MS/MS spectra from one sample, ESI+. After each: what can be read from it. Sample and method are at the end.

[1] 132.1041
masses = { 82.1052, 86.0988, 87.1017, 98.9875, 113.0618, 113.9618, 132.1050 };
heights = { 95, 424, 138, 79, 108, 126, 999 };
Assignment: Neutral losses: CH2O2 to 86.0988. Low-mass fragments fit 86.0988 C5H12N+. Formula: undetermined. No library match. RT = 5.1 min

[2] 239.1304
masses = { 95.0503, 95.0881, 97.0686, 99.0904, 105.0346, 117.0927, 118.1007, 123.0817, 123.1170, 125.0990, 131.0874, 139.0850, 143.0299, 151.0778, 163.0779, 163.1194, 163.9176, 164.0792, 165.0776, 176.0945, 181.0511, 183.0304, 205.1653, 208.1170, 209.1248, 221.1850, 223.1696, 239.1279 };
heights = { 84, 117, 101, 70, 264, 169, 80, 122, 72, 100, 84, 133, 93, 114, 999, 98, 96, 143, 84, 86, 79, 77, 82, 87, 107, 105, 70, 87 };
ion = ["C6H7O+ (loss of C7H12O3)", "", "", "", "C7H5O+ (loss of C6H14O3)", "C6H13O2+ (loss of C7H6O2)", "", "C8H11O+ (loss of C5H8O3)", "C9H15+ (loss of C4H4O4)", "", "C10H11+ (loss of C3H8O4)", "", "", "C9H11O2+ (loss of C4H8O2)", "C10H11O2+ (loss of C3H8O2)", "", "", "", "", "", "C9H9O4+ (loss of C4H10)", "", "", "", "", "", "", "C13H19O4+ (precursor)"]
Assignment: Tentative composition C13H19O4+. Confidence 0.57. RT = 5.2 min.
Chance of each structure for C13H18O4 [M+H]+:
  1-(2-hydroxypropoxy)propan-2-yl benzoate, CC(O)COCC(C)OC(=O)c1ccccc1 29%
  1-(1-hydroxypropan-2-yloxy)propan-2-yl benzoate, CC(CO)OCC(C)OC(=O)c1ccccc1 3%
  other 68%

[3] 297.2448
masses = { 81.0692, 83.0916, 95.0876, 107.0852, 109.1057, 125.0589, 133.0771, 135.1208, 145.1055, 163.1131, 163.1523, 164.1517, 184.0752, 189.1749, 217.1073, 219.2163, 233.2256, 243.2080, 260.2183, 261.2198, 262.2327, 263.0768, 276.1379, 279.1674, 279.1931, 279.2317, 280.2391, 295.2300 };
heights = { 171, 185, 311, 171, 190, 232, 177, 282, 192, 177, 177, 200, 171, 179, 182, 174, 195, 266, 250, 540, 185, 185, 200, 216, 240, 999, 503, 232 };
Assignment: Tentative composition C18H33O3+. RT = 5.2 min

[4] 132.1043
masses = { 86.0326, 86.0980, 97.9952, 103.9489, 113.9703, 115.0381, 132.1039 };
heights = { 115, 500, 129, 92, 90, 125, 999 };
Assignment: Composition C6H14NO2+; not identified further. This scan alone may not settle the call. RT = 5.2 min

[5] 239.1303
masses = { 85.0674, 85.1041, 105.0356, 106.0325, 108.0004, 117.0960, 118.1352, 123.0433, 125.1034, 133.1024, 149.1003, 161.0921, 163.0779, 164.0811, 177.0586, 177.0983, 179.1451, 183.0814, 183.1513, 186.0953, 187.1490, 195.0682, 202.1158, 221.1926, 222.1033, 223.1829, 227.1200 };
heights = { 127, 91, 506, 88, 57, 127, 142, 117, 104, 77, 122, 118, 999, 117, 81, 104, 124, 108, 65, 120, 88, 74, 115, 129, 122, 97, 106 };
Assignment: Composition C13H19O4+; not identified further. This scan alone may not settle the call. RT = 5.2 min

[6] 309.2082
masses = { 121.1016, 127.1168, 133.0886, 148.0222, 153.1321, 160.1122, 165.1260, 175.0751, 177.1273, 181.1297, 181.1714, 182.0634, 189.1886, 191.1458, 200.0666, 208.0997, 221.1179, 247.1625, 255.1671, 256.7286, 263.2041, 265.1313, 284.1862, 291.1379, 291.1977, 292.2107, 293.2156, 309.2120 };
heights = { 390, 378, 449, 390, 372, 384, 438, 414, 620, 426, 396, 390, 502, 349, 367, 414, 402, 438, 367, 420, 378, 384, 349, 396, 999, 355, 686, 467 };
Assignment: Tentative composition C18H29O4+. Much of the strong signal is not assigned to this ion. RT = 5.2 min

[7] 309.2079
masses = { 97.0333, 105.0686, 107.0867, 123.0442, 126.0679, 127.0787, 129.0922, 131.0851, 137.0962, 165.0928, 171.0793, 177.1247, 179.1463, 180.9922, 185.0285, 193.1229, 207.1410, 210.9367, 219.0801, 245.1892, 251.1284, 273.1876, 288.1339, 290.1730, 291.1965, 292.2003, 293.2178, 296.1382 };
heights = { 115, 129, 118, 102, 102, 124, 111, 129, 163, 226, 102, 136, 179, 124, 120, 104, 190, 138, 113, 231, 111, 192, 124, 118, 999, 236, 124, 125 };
ion = ["", "", "C8H11+", "C7H7O2+ (loss of C11H22O2)", "", "", "C7H13O2+ (loss of C11H16O2)", "C10H11+ (loss of C8H18O4)", "C9H13O+ (loss of C9H16O3)", "C10H13O2+ (loss of C8H16O2)", "", "", "C12H19O+ (loss of C6H10O3)", "", "", "C12H17O2+ (loss of C6H12O2)", "C13H19O2+ (loss of C5H10O2)", "", "", "", "C14H19O4+ (loss of C4H10)", "C18H25O2+ (loss of 2 H2O)", "", "", "C18H27O3+ (loss of H2O)", "", "", ""]
Assignment: Tentative composition C18H29O4+. Confidence 0.81. RT = 5.3 min.
Chance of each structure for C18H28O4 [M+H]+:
  C=CCC1OC2OC3(C)CCC4C(C)CCC(C1C)C24OO3 14%
  other 86%

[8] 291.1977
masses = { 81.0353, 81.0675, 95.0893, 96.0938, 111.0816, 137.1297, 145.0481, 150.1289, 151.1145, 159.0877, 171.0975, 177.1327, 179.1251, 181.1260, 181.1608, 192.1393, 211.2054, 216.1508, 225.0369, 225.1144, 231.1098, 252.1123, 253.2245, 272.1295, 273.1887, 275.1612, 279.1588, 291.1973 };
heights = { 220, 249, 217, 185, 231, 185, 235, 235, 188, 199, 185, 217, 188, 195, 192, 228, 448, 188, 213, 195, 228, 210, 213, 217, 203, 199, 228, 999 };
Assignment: Tentative composition C18H27O3+. Much of the strong signal is not assigned to this ion. RT = 5.3 min

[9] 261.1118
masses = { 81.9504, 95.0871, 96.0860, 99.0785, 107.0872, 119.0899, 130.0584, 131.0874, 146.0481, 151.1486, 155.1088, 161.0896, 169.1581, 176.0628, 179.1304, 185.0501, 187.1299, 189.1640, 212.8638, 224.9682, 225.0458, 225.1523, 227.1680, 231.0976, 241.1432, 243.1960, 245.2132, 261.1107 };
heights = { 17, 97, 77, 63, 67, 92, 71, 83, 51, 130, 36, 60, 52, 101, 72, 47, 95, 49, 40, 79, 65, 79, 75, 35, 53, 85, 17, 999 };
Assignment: Tentative composition C13H18NaO4+. This ion alone may not settle the call. RT = 5.4 min

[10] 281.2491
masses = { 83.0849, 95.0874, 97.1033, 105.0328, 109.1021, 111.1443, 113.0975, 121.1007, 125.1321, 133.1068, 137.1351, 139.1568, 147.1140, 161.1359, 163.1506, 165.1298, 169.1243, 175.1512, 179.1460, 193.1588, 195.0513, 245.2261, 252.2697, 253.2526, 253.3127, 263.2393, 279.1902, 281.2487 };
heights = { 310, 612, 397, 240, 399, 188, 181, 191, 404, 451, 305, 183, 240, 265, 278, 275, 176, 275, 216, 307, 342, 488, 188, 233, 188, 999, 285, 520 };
ion = ["C6H11+ (loss of C12H22O2)", "C7H11+ (loss of C11H22O2)", "C7H13+ (loss of C11H20O2)", "", "C8H13+ (loss of C10H20O2)", "", "C7H13O+ (loss of C11H20O)", "C9H13+ (loss of C9H20O2)", "C9H17+ (loss of C9H16O2)", "", "C10H17+ (loss of C8H16O2)", "", "", "", "C12H19+ (loss of C6H14O2)", "C11H17O+ (loss of C7H16O)", "C10H17O2+ (loss of C8H16)", "", "C12H19O+ (loss of C6H14O)", "C13H21O+ (loss of C5H12O)", "", "C18H29+ (loss of 2 H2O)", "", "C17H33O+ (loss of CO)", "", "C18H31O+ (loss of H2O)", "", "C18H33O2+ (precursor)"]
Assignment: Likely the lipid FA 18:2 (C18H32O2, [M+H]+). Confidence 0.80. RT = 5.5 min

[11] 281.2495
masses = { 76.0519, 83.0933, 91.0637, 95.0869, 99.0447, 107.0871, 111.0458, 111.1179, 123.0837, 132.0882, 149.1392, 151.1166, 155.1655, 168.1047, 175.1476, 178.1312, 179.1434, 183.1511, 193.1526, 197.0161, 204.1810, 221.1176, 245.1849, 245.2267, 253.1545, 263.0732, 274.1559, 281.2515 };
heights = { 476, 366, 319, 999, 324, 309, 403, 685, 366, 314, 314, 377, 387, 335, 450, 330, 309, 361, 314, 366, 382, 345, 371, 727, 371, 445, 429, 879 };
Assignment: Tentative composition C18H33O2+. Much of the strong signal is not assigned to this ion. RT = 5.5 min

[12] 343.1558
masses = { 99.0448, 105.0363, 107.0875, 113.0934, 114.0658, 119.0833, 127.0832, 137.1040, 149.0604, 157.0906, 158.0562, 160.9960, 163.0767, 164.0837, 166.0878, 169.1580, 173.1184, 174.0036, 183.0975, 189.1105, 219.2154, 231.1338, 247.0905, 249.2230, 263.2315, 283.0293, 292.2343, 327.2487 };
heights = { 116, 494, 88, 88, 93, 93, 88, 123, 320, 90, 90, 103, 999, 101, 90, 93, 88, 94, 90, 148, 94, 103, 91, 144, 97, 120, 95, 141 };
ion = ["C5H7O2+", "", "C8H11+", "", "", "", "", "", "C9H9O2+ (loss of C11H14O3)", "", "", "", "C10H11O2+ (loss of C10H12O3)", "", "", "", "C9H17O3+ (loss of C11H6O2)", "", "", "", "", "", "", "", "", "", "", ""]
Assignment: [M+H]+ of C20H22O5; probably Di(propylene glycol) dibenzoate, CC(COCC(C)OC(=O)c1ccccc1)OC(=O)c1ccccc1 or a near isomer. Likely class: Benzene and substituted derivatives. Confidence 0.74. RT = 5.6 min.
Chance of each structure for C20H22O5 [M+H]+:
  Di(propylene glycol) dibenzoate, CC(COCC(C)OC(=O)c1ccccc1)OC(=O)c1ccccc1 43%
  3-(3-benzoyloxypropoxy)propyl benzoate, O=C(OCCCOCCCOC(=O)c1ccccc1)c1ccccc1 7%
  2-(2-benzoyloxypropoxy)propyl benzoate, CC(COC(=O)c1ccccc1)OCC(C)OC(=O)c1ccccc1 6%
  other 44%

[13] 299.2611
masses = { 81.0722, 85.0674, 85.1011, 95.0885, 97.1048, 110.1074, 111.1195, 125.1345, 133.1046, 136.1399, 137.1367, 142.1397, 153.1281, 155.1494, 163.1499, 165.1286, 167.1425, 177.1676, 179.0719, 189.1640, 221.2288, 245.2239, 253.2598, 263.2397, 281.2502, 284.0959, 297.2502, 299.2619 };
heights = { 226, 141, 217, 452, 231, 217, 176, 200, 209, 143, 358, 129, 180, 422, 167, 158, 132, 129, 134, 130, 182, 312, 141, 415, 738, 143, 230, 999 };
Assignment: Composition C18H35O3+; not identified further. Much of the strong signal is not assigned to this ion. RT = 5.6 min

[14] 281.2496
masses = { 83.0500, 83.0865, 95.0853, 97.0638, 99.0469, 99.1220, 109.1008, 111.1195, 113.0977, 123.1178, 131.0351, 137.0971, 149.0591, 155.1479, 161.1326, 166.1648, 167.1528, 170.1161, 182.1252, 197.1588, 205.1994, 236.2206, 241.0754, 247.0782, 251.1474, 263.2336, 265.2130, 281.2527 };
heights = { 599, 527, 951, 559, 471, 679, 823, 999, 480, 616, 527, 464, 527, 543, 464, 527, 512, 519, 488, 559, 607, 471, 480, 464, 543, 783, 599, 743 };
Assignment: Tentative composition C18H33O2+. Much of the strong signal is not assigned to this ion. RT = 5.6 min

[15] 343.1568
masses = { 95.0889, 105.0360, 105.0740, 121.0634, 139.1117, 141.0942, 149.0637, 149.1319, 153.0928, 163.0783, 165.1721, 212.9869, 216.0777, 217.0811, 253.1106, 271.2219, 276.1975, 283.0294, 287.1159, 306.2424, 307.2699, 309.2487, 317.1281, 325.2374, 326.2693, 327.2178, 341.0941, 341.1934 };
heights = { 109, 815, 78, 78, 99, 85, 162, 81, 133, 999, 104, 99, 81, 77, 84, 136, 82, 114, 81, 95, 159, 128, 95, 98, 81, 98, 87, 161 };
ion = ["", "C7H5O+", "", "", "C9H15O+", "", "", "", "C9H13O2+ (loss of C11H10O3)", "C10H11O2+ (loss of C10H12O3)", "", "", "", "", "C13H17O5+ (loss of C7H6)", "", "", "", "", "", "", "", "", "", "", "", "", ""]
Assignment: [M+H]+ of C20H22O5; a weak lead is Di(propylene glycol) dibenzoate, CC(COCC(C)OC(=O)c1ccccc1)OC(=O)c1ccccc1 or something close to it. Confidence 0.68. RT = 5.7 min.
Chance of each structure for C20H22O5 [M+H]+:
  Di(propylene glycol) dibenzoate, CC(COCC(C)OC(=O)c1ccccc1)OC(=O)c1ccccc1 34%
  2-(2-benzoyloxypropoxy)propyl benzoate, CC(COC(=O)c1ccccc1)OCC(C)OC(=O)c1ccccc1 20%
  3-(3-benzoyloxypropoxy)propyl benzoate, O=C(OCCCOCCCOC(=O)c1ccccc1)c1ccccc1 11%
  3-(2-benzoyloxypropoxy)propyl benzoate, CC(COCCCOC(=O)c1ccccc1)OC(=O)c1ccccc1 3%
  other 32%

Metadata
Organism or sample type: Homo sapiens
Mass spectrometer: maXis
Preparation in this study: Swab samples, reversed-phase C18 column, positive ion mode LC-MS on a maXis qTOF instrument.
Method: C18 column, positive mode, maXis
Material: swab, nose
Dataset: Surferbiome Morocco
MassIVE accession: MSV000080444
